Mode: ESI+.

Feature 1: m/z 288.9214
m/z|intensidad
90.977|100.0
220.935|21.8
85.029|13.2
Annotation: Reads as inorganic or metal-containing ion. (p = 0.80). Retention 232 s.

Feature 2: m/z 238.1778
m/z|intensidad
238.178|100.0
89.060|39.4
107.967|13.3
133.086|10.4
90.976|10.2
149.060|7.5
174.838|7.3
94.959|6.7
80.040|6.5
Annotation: The ion is C12H25NNaO2+. This ion alone may not settle the call. Retention 243 s.

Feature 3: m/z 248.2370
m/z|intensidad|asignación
248.237|100.0|precursor
91.054|51.2|C7H7+ benzyl/tropylium
156.175|25.0|C10H22N+ loss of C7H8
58.066|12.7|C3H8N+ dimethyliminium
Annotation: Likely Benzyl-dimethyl-octylammonium, CCCCCCCC[N+](C)(C)Cc1ccccc1 (C17H30N, [M]+). Class: Benzene and substituted derivatives. (p = 0.77). Retention 279 s.
Ranked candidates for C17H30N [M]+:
  Benzyl-dimethyl-octylammonium, CCCCCCCC[N+](C)(C)Cc1ccccc1, p=77%
  other, p=23%

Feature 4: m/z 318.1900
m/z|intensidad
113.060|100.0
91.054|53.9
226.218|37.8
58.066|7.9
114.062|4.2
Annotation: Unassigned. Retention 287 s.

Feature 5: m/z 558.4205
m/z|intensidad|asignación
59.050|100.0|C3H7O+
89.060|53.6|C4H9O2+ (*COC(C)CO)
117.091|42.7|C6H13O2+
73.029|21.8|C3H5O2+
133.086|14.2|C6H13O3+
57.034|13.6|C3H5O+
87.044|13.3|C4H7O2+
80.055|11.4|
102.068|7.0|
175.133|6.5|C9H19O3+
115.075|4.7|C6H11O2+
177.113|4.6|
90.977|4.0|
Annotation: Likely PPG (9), CC(O)COC(C)COC(C)COC(C)COC(C)COC(C)COC(C)COC(C)COC(C)CO (C27H56O10, [M+NH4]+). (p = 0.79). Retention 294 s.
Ranked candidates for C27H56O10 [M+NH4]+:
  PPG (9), CC(O)COC(C)COC(C)COC(C)COC(C)COC(C)COC(C)COC(C)COC(C)CO, p=79%
  other, p=21%

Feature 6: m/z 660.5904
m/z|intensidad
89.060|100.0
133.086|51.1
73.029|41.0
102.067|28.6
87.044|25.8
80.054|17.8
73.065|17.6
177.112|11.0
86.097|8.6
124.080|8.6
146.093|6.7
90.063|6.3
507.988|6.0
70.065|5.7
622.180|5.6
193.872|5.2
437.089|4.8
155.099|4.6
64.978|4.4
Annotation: No confident match or formula. Retention 302 s.

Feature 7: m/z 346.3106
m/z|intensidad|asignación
346.311|100.0|precursor
91.054|46.0|C7H7+
254.248|23.8|C16H32NO+ loss of C7H8
80.948|19.7|
58.066|14.2|C3H8N+
90.976|9.5|
Annotation: [M]+ of C23H40NO; a weak lead is CC(=O)CCCCCCCCCCCC[N+](C)(C)Cc1ccccc1 or something close to it. Class: Benzene and substituted derivatives. (p = 0.60). Retention 315 s.
Ranked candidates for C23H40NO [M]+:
  CC(=O)CCCCCCCCCCCC[N+](C)(C)Cc1ccccc1, p=60%
  other, p=40%

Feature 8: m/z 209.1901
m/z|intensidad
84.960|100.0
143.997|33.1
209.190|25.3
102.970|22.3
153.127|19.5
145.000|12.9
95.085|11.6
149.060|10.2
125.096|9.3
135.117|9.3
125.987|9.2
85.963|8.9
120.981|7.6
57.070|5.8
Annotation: Ion formula probably C14H25O+. Much of the strong signal is not assigned to this ion. Retention 315 s.

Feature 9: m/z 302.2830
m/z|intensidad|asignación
302.284|100.0|precursor
91.054|43.4|C7H7+
136.112|34.2|C9H14N+
90.977|17.6|
58.066|13.3|C3H8N+
69.070|9.3|C5H9+
97.101|6.0|C7H13+
180.101|5.6|
111.116|5.1|C8H15+
84.960|4.0|
83.086|3.8|C6H11+
55.055|2.7|C4H7+
173.895|2.4|
90.899|2.2|
Annotation: Ion formula probably C21H36N+. (p = 0.55). Retention 326 s.

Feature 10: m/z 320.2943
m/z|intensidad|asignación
320.295|100.0|precursor
91.054|58.3|C7H7+
228.232|29.5|C14H30NO+ loss of C7H8
212.237|28.2|C14H30N+
58.066|15.9|C3H8N+
92.057|2.7|
213.241|2.6|
Annotation: C21H38NO+; most likely C21H38NO as [M]+. No structure assigned. Class: Benzene and substituted derivatives. (p = 0.94). Retention 334 s.
Ranked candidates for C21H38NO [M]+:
  benzyl-(12-hydroxydodecyl)-dimethylazanium, C[N+](C)(CCCCCCCCCCCCO)Cc1ccccc1, p=30%
  benzyl-(2-hydroxydodecyl)-dimethylazanium, CCCCCCCCCCC(O)C[N+](C)(C)Cc1ccccc1, p=12%
  benzyl-(11-hydroxydodecyl)-dimethylazanium, CC(O)CCCCCCCCCC[N+](C)(C)Cc1ccccc1, p=10%
  other, p=48%

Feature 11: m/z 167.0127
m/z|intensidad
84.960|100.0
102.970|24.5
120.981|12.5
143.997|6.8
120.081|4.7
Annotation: Reads as inorganic or metal-containing ion. (p = 0.80). Retention 339 s.

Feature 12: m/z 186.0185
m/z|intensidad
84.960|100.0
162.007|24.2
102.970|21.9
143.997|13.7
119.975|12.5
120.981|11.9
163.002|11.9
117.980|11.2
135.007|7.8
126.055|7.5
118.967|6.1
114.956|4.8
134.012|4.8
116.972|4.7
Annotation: Likely calcium adduct ion: CaC4H8N3O3+. (p = 0.61). Retention 342 s.

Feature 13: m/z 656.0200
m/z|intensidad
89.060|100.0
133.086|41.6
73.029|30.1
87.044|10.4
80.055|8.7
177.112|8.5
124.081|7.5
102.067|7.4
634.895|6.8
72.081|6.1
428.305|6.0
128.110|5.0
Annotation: Ranked ion formulas (unconfirmed): C20H18NO24+ 0.12. Retention 344 s.

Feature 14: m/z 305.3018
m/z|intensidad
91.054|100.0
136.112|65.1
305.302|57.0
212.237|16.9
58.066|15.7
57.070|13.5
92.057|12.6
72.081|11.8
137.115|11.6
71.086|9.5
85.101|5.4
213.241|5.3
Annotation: Unassigned. Retention 348 s.

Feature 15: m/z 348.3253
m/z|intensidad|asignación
348.326|100.0|precursor
91.054|35.0|C7H7+
58.066|29.1|C3H8N+
212.209|25.0|
211.205|13.7|C14H27O+
82.945|5.9|
72.081|4.7|C4H10N+
95.085|4.1|C7H11+
256.263|4.0|C16H34NO+ loss of C7H8
90.977|3.3|
113.060|3.2|
240.268|3.1|C16H34N+
71.049|1.9|C4H7O+
136.112|1.8|C9H14N+
213.212|1.6|
137.116|1.5|
69.070|1.4|C5H9+
Annotation: C23H42NO+; most likely C23H42NO as [M]+. No structure assigned. (p = 0.89). Retention 351 s.
Ranked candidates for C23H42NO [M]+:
  CCCCCCCCCCCCC(O)C[N+](C)(C)Cc1ccccc1 (in silico), p=14%
  CCCCCCCCCCCC(O)CC[N+](C)(C)Cc1ccccc1 (in silico), p=7%
  other, p=79%

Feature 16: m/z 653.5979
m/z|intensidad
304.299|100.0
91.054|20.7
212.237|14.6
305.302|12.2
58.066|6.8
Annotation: Ranked ion formulas (unconfirmed): C43H77N2O2+ 0.83. Top candidate: [M+H]+ of C43H76N2O2. If C43H77N2O2+: fragments: 304.299 C21H38N+, 212.237 C14H30N+, 91.054 C7H7+, 58.066 C3H8N+. Retention 354 s.

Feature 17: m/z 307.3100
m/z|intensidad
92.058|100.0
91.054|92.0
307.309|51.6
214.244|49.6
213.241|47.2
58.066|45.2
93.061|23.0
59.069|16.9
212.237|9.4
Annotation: No annotation. Retention 363 s.

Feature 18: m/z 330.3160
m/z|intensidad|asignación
330.315|100.0|precursor
91.054|34.5|C7H7+
90.977|34.0|
238.253|19.1|C16H32N+ loss of C7H8
58.066|14.4|C3H8N+
220.935|11.7|
136.112|5.8|C9H14N+
69.070|2.3|C5H9+
158.963|1.7|
64.978|1.7|
160.057|1.6|
73.921|1.5|
194.134|1.4|
Annotation: Ion formula probably C23H40N+. (p = 0.81). Retention 368 s.

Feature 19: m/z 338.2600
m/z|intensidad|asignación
125.015|100.0|C7H6Cl+
212.237|30.4|C14H30N+
338.261|19.1|precursor
58.066|12.7|C3H8N+
Annotation: C21H37ClN+; most likely C21H37ClN as [M]+. No structure assigned. (p = 0.86). Retention 369 s.
Ranked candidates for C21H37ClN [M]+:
  [chloro(phenyl)methyl]-dodecyl-dimethylazanium, CCCCCCCCCCCC[N+](C)(C)C(Cl)c1ccccc1, p=15%
  (4-chlorophenyl)methyl-dodecyl-dimethylazanium, CCCCCCCCCCCC[N+](C)(C)Cc1ccc(Cl)cc1, p=9%
  other, p=76%

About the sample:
Organism or sample type: Homo sapiens
Acquired on: Q Exactive
Preparation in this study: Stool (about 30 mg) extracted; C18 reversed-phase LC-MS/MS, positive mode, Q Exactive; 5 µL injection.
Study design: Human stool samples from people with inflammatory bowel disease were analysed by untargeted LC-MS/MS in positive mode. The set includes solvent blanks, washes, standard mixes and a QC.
Clinical group: inflammatory bowel disease
Method: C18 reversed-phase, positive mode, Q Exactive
Material: feces
Study: SEED - Hyperbaric
